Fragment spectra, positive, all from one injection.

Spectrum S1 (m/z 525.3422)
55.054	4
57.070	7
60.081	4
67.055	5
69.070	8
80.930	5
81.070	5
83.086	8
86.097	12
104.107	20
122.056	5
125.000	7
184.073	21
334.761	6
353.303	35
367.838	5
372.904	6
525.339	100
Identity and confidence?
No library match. Formula candidates: C30H45N4O4+ 0.10. Low-mass fragments fit 104.107 C5H14NO+, 86.097 C5H12N+, 83.086 C6H11+, 81.070 C6H9+, 69.070 C5H9+, 67.055 C5H7+, 60.081 C3H10N+, 57.070 C4H9+, 55.054 C4H7+. tR 500 s.

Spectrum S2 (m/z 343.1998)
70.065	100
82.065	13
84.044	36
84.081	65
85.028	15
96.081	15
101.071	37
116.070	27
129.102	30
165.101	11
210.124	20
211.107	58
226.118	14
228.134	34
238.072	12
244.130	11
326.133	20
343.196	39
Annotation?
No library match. Formula: undetermined. Low-mass fragments fit 129.102 C6H13N2O+, 116.070 C5H10NO2+, 101.071 C4H9N2O+, 96.081 C6H10N+, 85.028 C4H5O2+, 84.081 C5H10N+, 84.044 C4H6NO+, 82.065 C5H8N+, 70.065 C4H8N+. tR 63 s.

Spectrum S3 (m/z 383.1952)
70.065	3
72.081	30	C4H10N+
115.086	2
119.049	31	C8H7O+
121.065	5	C8H9O+
147.044	100	C9H7O2+
149.059	3
211.075	4
218.117	11	C13H16NO2+
220.133	8	C13H18NO2+
235.144	9	C13H19N2O2+
237.159	10	C13H21N2O2+
253.084	2
263.138	3
294.112	3
295.096	2
365.185	7	C22H25N2O3+ loss of H2O
383.195	32	C22H27N2O4+ precursor
Identity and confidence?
Ion C22H27N2O4+, likely [M+H]+ of C22H26N2O4; structure open. tR 284 s.
Ranked candidates for C22H26N2O4 [M+H]+: O=C(C=Cc1ccc(O)cc1)NCCCCNC(=O)CCc1ccc(O)cc1 (in silico), p=0.16; other, p=0.84

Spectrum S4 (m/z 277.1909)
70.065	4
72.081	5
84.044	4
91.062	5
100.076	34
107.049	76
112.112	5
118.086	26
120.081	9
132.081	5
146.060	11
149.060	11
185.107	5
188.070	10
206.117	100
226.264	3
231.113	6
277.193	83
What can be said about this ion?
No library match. Formula candidates: C16H25N2O2+ 0.32. Low-mass fragments fit 132.081 C9H10N+, 120.081 C8H10N+, 118.086 C5H12NO2+, 112.112 C7H14N+, 107.049 C7H7O+, 100.076 C5H10NO+. tR 179 s.

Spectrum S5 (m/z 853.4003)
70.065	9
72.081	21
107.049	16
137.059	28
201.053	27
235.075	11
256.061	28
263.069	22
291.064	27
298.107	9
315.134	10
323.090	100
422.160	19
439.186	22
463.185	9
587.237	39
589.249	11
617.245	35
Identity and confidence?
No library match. Formula: undetermined. Low-mass fragments fit 107.049 C7H7O+, 72.081 C4H10N+, 70.065 C4H8N+. tR 296 s.

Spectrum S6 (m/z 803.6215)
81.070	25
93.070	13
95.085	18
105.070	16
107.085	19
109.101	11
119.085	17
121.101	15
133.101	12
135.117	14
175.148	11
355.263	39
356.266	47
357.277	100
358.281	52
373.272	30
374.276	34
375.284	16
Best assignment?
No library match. Formula: undetermined. Low-mass fragments fit 135.117 C10H15+, 133.101 C10H13+, 121.101 C9H13+, 119.085 C9H11+, 109.101 C8H13+, 107.085 C8H11+, 105.070 C8H9+, 95.085 C7H11+, 93.070 C7H9+, 81.070 C6H9+. tR 412 s.

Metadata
Source: Mus musculus
Acquired on: Q Exactive
Genotype: wild type
Material: feces
Extract: 70% methanol
Project: BAAT knockout mouse metabolome
Accession: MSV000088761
